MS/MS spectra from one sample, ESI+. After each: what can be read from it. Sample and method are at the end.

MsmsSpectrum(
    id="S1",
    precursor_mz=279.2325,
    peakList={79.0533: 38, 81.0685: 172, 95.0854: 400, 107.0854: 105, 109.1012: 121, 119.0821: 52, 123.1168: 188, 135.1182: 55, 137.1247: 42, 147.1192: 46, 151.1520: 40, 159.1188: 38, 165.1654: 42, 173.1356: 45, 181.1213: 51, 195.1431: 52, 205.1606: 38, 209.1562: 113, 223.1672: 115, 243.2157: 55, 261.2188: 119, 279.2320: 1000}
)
Ion formula C18H31O2+; adduct and structure open. This scan alone may not settle the call. Retention 7.2 min.

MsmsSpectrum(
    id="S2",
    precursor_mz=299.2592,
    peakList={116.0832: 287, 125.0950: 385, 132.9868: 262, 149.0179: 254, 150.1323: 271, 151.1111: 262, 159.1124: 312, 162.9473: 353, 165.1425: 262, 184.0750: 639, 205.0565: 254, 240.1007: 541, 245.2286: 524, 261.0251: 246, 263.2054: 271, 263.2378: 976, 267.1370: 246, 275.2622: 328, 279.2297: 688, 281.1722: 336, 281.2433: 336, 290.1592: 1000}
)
Precursor loses 2 H2O to 263.2378. Formula: undetermined. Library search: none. Retention 7.5 min.

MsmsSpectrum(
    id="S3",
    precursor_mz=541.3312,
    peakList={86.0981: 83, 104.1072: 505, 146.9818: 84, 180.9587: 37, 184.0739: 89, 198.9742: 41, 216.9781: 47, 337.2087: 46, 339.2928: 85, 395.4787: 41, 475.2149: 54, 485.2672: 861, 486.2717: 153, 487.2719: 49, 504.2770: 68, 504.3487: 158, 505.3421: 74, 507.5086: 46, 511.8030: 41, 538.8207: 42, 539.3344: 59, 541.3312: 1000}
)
Precursor loses C4H8 to 485.2672. Fragments with one fitting formula: 104.1072 C5H14NO+. Formula: undetermined. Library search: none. Retention 7.5 min.

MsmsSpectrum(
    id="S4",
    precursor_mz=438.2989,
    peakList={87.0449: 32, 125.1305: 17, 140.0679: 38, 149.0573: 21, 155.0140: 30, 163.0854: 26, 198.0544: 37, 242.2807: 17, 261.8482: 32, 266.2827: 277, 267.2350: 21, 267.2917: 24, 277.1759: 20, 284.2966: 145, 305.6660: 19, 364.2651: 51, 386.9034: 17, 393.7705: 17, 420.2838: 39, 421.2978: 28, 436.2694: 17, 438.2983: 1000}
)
Ion formula C21H45NO6P+; adduct and structure open. Retention 7.4 min.

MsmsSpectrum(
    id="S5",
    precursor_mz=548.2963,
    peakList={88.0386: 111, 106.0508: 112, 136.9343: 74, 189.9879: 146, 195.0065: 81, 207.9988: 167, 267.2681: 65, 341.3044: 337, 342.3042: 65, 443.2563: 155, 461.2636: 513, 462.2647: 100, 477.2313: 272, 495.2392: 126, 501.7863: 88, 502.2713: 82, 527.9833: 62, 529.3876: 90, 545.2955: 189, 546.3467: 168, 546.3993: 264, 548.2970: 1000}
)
Tentatively the lipid LPS 18:0 (C24H48NO9P, [M+Na]+). Retention 8.0 min.
Peaks: m/z 88.0386 C3H6NO2+ | m/z 106.0508 C3H8NO3+ | m/z 189.9879 C3H6NNaO5P+ | m/z 207.9988 C3H8NNaO6P+ | m/z 267.2681 C18H35O+ | m/z 341.3044 C21H41O3+ | m/z 443.2563 C23H40O6P+ | m/z 461.2636 C21H43NaO7P+ loss of C3H5NO2 | m/z 548.2970 C24H48NNaO9P+ (precursor)

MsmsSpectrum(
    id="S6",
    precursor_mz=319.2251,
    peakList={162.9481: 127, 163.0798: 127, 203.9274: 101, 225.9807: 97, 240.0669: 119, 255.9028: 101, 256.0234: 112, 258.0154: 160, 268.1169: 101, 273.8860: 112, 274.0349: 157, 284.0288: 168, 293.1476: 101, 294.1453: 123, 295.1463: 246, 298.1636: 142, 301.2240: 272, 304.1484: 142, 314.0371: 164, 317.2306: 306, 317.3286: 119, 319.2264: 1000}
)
Ion formula probably C18H32NaO3+. Another ion of the same compound would help confirm this. Some main peaks are unassigned, so the spectrum may be mixed. Retention 7.2 min.

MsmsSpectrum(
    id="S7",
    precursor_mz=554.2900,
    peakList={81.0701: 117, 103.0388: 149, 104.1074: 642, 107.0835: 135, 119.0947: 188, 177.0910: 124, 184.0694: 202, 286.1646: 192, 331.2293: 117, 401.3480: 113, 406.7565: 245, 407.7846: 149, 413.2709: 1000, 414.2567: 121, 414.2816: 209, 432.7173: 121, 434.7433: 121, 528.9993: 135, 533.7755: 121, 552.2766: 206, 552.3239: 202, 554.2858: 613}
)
Precursor loses C2H8NO4P to 413.2709. Fragments with one fitting formula: 104.1074 C5H14NO+, 103.0388 C4H7O3+, 81.0701 C6H9+. Ranked ion formulas (unconfirmed): C27H44N3O7S+ 0.12. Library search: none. Retention 7.2 min.

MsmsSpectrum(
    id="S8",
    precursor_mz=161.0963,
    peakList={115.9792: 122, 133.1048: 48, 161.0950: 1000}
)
Ion formula probably C11H13O+. May be an in-source fragment. Retention 7.5 min.

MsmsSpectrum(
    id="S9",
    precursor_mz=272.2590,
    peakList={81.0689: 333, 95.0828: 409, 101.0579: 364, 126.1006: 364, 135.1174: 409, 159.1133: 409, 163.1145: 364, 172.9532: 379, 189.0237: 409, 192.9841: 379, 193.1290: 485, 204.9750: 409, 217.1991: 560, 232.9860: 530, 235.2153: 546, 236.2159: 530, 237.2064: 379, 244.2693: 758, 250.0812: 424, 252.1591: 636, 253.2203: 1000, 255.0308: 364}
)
Formula: undetermined. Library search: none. Retention 7.6 min.

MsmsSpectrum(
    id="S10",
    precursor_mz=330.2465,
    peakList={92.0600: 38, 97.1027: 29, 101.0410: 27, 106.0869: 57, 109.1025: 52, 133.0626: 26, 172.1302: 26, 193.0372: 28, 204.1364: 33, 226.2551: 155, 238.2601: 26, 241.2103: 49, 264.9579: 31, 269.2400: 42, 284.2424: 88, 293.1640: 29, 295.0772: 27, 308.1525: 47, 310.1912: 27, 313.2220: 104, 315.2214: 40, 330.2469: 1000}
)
Ion formula probably C18H36NO2S+. This scan alone may not settle the call. Retention 7.8 min.

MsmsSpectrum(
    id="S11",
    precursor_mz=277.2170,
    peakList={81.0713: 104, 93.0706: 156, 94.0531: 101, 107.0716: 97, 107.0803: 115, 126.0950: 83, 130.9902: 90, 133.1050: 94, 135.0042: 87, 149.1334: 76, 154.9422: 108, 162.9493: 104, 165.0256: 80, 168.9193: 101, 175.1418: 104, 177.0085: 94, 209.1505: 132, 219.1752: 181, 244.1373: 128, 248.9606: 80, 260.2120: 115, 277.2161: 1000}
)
Ion formula probably C18H29O2+. Retention 7.3 min.

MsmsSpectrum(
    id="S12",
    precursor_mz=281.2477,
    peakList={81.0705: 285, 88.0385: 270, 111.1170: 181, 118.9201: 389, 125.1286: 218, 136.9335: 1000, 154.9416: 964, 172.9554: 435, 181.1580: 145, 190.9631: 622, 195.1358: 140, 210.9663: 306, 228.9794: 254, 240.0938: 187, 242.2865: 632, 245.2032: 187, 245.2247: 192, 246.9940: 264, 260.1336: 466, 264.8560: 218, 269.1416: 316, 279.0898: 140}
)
Ion formula probably C18H33O2+. Some main peaks are unassigned, so the spectrum may be mixed. Retention 7.4 min.

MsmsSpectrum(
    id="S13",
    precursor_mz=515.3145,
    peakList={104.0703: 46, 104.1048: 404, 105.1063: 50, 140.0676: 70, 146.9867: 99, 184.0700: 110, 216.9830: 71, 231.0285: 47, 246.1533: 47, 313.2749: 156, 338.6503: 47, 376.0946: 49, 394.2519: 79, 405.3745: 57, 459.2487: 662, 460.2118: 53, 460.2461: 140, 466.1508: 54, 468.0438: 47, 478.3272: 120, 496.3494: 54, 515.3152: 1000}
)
Fragments with one fitting formula: 104.0703 C4H10NO2+. Formula: undetermined. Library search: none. Retention 7.3 min.

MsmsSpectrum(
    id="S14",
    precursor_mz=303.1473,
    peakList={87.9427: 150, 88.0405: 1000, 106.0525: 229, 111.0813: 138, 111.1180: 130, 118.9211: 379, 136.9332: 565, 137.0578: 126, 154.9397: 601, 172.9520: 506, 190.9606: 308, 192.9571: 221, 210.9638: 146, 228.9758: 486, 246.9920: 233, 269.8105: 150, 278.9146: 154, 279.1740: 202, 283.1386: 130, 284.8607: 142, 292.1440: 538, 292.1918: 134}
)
Formula: undetermined. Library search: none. Retention 8.0 min.

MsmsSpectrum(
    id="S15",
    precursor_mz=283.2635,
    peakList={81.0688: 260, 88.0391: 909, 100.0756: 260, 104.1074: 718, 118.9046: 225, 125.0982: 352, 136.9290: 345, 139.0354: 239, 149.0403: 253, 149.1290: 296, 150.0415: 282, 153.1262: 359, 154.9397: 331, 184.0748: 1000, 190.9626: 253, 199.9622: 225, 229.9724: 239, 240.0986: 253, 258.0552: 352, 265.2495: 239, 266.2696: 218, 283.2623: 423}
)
Formula: undetermined. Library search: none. Retention 8.1 min.

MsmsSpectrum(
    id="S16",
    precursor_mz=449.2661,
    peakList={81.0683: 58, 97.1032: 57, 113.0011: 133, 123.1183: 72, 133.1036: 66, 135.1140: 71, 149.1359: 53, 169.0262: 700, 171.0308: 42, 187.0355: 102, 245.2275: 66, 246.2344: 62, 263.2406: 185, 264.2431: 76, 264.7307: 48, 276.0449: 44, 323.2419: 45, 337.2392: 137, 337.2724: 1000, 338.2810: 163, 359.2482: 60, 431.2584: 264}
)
Ion formula probably C22H42O7P+. This scan alone may not settle the call. Retention 7.8 min.

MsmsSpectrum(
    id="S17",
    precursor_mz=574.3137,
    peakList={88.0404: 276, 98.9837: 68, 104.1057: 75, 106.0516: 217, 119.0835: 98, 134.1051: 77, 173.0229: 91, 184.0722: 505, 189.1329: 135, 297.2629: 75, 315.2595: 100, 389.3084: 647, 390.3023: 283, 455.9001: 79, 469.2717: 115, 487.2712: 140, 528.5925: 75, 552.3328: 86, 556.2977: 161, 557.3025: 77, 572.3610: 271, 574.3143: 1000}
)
Ion formula C28H49NO9P+; adduct and structure open. This scan alone may not settle the call. Retention 7.5 min.

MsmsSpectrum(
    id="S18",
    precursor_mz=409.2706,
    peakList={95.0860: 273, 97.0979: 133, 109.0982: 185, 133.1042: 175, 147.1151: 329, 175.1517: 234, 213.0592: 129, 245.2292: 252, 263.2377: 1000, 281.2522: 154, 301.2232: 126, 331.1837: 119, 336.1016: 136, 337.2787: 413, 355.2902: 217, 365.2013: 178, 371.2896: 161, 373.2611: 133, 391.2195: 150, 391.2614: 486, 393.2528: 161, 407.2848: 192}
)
Ion formula probably C25H38NaO3+. This scan alone may not settle the call. Some main peaks are unassigned, so the spectrum may be mixed. Retention 7.8 min.

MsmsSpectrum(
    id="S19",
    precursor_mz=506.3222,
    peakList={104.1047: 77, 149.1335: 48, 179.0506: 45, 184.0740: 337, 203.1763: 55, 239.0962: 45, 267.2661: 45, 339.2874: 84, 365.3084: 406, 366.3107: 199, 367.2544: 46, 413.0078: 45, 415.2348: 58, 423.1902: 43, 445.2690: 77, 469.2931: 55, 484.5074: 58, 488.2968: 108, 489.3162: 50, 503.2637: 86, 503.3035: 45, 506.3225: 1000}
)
Ion formula probably C25H49NO7P+. This scan alone may not settle the call. Retention 7.7 min.

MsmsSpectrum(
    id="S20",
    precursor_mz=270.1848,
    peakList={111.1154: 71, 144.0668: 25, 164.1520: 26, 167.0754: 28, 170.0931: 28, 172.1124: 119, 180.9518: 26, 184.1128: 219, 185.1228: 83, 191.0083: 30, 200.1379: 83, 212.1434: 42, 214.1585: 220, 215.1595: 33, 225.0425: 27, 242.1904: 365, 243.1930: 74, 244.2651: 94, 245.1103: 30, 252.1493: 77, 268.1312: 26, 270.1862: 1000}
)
Ion formula probably C18H24NO+. This scan alone may not settle the call. Retention 7.8 min.
Peaks: m/z 172.1124 C12H14N+ loss of C6H10O | m/z 184.1128 C13H14N+ loss of C5H10O | m/z 212.1434 C15H18N+ loss of C3H6O | m/z 214.1585 C15H20N+ loss of C3H4O | m/z 242.1904 C17H24N+ loss of CO | m/z 270.1862 C18H24NO+ (precursor)

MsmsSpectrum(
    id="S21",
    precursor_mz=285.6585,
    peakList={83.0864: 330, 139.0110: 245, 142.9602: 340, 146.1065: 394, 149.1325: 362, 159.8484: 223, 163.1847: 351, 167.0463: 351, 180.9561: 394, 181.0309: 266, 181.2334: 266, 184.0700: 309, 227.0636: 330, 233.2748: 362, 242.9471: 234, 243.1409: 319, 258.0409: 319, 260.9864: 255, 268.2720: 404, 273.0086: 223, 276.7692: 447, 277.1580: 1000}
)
Formula: undetermined. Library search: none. Retention 7.3 min.

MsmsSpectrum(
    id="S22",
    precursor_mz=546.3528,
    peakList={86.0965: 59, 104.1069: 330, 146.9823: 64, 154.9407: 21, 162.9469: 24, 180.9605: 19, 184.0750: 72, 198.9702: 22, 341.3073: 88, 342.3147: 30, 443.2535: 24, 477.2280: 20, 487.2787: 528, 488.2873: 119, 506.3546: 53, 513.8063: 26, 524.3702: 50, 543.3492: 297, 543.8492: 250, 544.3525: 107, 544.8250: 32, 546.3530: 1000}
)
Probably LPC 18:0, C26H54NO7P, as [M+Na]+. Retention 8.2 min.
Peaks: m/z 86.0965 C5H12N+ | m/z 104.1069 C5H14NO+ | m/z 146.9823 C2H5NaO4P+ | m/z 184.0750 C12H10NO+ | m/z 341.3073 C24H39N+• | m/z 443.2535 C21H41NaO6P+ | m/z 487.2787 C23H45NaO7P+ loss of C3H9N | m/z 546.3530 C26H54NNaO7P+ (precursor)

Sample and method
Organism: Mus musculus
Mass spectrometer: maXis
Sample: material: small intestine; treatment: Streptococcus with saline
Data set: CalTech murine model autism study
